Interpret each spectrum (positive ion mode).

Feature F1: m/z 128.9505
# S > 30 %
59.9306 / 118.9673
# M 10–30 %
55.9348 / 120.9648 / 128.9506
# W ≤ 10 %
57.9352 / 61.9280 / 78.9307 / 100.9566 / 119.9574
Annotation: Likely inorganic or metal-containing ion. Eluted at 6.0 min.

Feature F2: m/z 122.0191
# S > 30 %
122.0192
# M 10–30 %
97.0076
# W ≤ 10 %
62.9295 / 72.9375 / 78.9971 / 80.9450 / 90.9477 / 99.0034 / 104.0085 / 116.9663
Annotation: Losses from the precursor: H2O to 104.0085. Eluted at 9.9 min.

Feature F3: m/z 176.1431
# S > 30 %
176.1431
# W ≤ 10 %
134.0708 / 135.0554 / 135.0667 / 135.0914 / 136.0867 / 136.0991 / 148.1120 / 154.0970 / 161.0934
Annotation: Ion formula probably C12H18N+. The call may need more than this one scan. Eluted at 13.8 min.

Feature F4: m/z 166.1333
# S > 30 %
124.0868 [C6H10N3+ loss of C3H6]
# M 10–30 %
83.0604 [C4H7N2+ loss of C5H9N] / 125.0820 / 148.0867 / 166.1333 [C9H16N3+ precursor]
# W ≤ 10 %
84.0636 / 125.0708 / 142.9668 / 149.0818 / 149.0923
Annotation: Ion formula probably C9H16N3+. The call may need more than this one scan. Eluted at 13.8 min.

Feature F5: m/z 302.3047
# S > 30 %
302.3042 [C18H40NO2+ precursor]
# M 10–30 %
88.0758 [C4H10NO+]
# W ≤ 10 %
60.0670 / 102.0913 [C5H12NO+] / 284.0226
Annotation: Ion formula C18H40NO2+; adduct and structure open. Eluted at 14.0 min.
Possible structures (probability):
- stearic acid, CCCCCCCCCCCCCCCCCC(=O)O as [M+NH4]+: 30%
- 2,2'-(Tetradecylimino)diethanol, CCCCCCCCCCCCCCN(CCO)CCO as [M+H]+: 13%
- none of these: 57%

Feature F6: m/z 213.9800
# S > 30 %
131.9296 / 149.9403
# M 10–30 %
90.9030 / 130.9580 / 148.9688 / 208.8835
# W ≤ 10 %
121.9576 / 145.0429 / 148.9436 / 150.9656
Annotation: Likely inorganic or metal-containing ion. Eluted at 14.1 min.

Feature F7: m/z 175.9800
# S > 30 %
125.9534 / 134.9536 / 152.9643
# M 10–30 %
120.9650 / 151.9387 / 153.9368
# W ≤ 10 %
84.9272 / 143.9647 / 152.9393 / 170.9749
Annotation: Likely inorganic or metal-containing ion. Eluted at 14.1 min.

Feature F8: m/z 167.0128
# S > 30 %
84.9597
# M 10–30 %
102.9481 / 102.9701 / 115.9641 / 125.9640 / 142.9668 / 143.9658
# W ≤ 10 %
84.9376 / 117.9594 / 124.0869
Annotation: Likely inorganic or metal-containing ion. Eluted at 14.2 min.

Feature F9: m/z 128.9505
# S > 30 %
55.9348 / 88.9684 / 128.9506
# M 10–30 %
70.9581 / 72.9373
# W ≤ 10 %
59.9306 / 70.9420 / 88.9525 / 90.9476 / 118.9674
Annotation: Likely inorganic or metal-containing ion. Eluted at 14.6 min.

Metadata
MS platform: Q Exactive
Method: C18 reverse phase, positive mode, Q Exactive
Run type: blank
Project: ONR Primary - Stool
